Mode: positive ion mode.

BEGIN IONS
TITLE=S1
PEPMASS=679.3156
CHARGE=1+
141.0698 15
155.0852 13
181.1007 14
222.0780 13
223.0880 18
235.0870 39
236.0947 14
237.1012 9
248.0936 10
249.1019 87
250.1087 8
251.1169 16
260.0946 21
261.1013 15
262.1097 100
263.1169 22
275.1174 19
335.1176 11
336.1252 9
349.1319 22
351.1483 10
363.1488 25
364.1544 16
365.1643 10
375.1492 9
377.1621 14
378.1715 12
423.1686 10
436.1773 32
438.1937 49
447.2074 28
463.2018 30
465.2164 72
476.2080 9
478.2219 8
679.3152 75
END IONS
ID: Small ions: 155.0852 C12H11+, 141.0698 C11H9+. No formula scored well. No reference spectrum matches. tR 354 s.

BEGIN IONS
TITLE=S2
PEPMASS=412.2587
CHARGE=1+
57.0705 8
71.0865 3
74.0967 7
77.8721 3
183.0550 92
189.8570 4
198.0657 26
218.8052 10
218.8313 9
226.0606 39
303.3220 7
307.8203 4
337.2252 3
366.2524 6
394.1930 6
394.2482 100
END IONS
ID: Neutral losses: H2O to 394.2482. Small ions: 74.0967 C4H12N+. Candidate ion formulas, none certain: C21H40ClNNaO3+, score 0.09. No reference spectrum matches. tR 354 s.

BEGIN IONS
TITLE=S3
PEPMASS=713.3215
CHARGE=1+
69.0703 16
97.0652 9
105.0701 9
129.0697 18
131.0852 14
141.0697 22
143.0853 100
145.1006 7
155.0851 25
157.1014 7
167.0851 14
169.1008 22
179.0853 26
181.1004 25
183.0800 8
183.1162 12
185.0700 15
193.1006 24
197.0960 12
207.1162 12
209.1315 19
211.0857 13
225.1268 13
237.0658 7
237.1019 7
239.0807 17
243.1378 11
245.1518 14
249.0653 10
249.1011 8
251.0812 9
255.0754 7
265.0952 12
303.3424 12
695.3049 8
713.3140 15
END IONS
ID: Small ions: 143.0853 C11H11+, 141.0697 C11H9+, 131.0852 C10H11+, 129.0697 C10H9+, 69.0703 C5H9+. No formula scored well. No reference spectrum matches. tR 339 s.

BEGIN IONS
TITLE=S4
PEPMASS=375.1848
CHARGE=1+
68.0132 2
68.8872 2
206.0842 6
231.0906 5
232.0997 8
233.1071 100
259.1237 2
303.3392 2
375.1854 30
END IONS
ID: Candidate ion formulas, none certain: C19H27N4O2S+, score 0.69. The first would be C19H26N4O2S as [M+H]+. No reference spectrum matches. tR 367 s.

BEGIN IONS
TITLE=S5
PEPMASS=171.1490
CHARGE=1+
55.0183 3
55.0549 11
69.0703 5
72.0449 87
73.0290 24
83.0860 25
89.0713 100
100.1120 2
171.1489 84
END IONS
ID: Fragment formulas: 89.0713 C3H9N2O+, 83.0860 C6H11+, 72.0449 C3H6NO+. C9H19N2O+; most likely C9H18N2O as [M+H]+. No structure assigned. tR 362 s.
Candidates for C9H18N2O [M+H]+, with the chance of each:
3-Cyclohexyl-1,1-dimethylurea, CN(C)C(=O)NC1CCCCC1 (28%)
not listed (72%)

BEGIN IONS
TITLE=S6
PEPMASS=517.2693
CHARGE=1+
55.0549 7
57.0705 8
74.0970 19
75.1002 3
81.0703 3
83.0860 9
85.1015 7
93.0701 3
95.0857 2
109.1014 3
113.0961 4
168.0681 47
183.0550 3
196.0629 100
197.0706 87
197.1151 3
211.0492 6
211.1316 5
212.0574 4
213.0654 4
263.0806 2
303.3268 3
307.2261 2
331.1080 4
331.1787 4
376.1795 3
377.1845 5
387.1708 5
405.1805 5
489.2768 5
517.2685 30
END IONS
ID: Small ions: 85.1015 C6H13+, 83.0860 C6H11+, 74.0970 C4H12N+. No formula scored well. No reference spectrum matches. tR 364 s.

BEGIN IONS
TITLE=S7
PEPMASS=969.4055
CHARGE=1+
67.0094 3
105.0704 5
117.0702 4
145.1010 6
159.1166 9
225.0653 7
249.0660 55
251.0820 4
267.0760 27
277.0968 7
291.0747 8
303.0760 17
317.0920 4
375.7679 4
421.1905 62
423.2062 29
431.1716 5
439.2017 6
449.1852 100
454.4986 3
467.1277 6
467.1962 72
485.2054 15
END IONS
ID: Small ions: 159.1166 C12H15+, 145.1010 C11H13+. No formula scored well. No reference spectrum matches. tR 339 s.

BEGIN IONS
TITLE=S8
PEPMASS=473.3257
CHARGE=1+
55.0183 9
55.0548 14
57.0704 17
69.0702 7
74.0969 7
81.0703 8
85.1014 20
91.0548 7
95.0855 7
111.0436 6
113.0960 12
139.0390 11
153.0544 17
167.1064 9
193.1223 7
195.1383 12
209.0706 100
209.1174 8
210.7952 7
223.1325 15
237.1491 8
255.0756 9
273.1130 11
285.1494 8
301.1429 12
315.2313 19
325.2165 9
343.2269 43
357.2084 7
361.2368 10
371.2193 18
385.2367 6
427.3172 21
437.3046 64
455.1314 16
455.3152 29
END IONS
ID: Neutral losses: H2O to 455.3152, 2 H2O to 437.3046. Fragment formulas: 455.3152 C29H43O4+, 437.3046 C29H41O3+, 343.2269 C22H31O3+, 315.2313 C21H31O2+, 85.1014 C6H13+, 57.0704 C4H9+. Tentative composition C29H45O5+. tR 352 s.

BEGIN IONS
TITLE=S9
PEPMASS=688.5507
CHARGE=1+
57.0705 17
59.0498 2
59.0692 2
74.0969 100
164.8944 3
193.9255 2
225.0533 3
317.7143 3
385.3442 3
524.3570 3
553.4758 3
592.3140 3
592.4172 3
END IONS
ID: Small ions: 74.0969 C4H12N+. Candidate ion formulas, none certain: C42H74NO6+, score 0.26. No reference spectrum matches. tR 370 s.

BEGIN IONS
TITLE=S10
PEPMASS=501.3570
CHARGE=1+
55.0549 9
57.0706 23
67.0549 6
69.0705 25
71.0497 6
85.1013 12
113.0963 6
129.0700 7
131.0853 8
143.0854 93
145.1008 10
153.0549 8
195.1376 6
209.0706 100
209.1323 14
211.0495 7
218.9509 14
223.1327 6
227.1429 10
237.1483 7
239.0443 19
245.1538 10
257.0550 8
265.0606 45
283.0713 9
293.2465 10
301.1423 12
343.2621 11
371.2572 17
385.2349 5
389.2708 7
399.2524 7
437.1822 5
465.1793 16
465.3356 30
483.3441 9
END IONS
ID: Neutral losses: 2 H2O to 465.3356. Fragment formulas: 465.3356 C31H45O3+, 209.1323 C16H17+, 143.0854 C11H11+, 85.1013 C6H13+, 69.0705 C5H9+, 57.0706 C4H9+. Tentative composition C31H49O5+. tR 361 s.

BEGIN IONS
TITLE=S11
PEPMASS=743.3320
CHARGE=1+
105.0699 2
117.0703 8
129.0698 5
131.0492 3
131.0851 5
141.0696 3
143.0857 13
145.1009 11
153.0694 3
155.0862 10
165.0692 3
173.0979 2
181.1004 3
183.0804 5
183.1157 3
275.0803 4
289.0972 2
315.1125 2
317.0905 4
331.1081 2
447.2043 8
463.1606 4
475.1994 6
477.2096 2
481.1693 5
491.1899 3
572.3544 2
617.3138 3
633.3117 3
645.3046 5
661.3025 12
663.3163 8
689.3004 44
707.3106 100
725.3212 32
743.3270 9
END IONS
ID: Neutral losses: 3 H2O to 689.3004. Small ions: 145.1009 C11H13+, 143.0857 C11H11+, 117.0703 C9H9+. No formula scored well. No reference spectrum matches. tR 343 s.

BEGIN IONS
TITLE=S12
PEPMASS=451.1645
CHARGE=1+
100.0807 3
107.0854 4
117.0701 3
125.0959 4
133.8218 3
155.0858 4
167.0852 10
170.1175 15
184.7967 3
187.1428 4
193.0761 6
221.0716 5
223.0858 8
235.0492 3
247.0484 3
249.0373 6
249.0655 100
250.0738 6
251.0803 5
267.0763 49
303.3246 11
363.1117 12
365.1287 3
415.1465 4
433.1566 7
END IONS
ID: C28H23N2O4+; most likely C28H22N2O4 as [M+H]+. No structure assigned. tR 365 s.

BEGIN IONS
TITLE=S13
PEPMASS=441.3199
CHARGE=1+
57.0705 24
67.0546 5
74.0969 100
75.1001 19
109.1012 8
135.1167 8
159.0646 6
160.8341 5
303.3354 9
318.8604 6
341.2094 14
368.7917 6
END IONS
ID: Ion formula C25H45O6+; adduct and structure open. A better scan would help confirm this. Much of the strong signal is not assigned to this ion. tR 360 s.

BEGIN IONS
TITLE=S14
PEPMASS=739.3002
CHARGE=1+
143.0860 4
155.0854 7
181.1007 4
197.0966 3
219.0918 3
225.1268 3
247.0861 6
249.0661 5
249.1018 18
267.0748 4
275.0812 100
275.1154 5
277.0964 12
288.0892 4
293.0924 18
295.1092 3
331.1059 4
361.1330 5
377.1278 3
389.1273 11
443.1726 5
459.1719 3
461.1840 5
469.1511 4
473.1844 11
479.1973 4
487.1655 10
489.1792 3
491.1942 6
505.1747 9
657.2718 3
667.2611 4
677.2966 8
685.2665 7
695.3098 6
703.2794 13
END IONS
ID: Neutral losses: 2 H2O to 703.2794. Small ions: 155.0854 C12H11+. No formula scored well. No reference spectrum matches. tR 349 s.

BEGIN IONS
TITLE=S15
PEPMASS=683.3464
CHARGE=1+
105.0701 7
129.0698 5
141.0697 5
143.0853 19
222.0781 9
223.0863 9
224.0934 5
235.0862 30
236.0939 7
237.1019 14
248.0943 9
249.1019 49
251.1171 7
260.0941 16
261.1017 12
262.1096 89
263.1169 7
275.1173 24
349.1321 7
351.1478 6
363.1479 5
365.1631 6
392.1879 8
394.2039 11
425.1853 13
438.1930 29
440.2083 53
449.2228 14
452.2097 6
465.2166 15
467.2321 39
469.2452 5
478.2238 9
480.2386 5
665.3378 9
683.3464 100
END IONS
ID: Small ions: 143.0853 C11H11+, 141.0697 C11H9+, 129.0698 C10H9+, 105.0701 C8H9+. Candidate ion formulas, none certain: C40H53NaO6P+, score 0.12. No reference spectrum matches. tR 358 s.

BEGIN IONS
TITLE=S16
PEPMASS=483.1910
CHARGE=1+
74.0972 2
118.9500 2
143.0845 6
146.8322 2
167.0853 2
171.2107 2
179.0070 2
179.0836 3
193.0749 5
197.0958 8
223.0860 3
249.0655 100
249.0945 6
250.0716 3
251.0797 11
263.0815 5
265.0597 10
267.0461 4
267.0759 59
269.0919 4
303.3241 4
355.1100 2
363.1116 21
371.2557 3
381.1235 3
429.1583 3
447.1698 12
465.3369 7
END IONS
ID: Neutral losses: 2 H2O to 447.1698. Tentative composition C29H27N2O5+. May be an in-source fragment. tR 361 s.

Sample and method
Listed for the study as a whole: Pseudomonas fluorescens CHA0, Pseudomonas donghuensis, Pseudomonas chlororaphis
MS platform: Q Exactive HF
Preparation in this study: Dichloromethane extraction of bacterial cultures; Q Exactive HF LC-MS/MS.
Sample metadata: extract: dichloromethane
Data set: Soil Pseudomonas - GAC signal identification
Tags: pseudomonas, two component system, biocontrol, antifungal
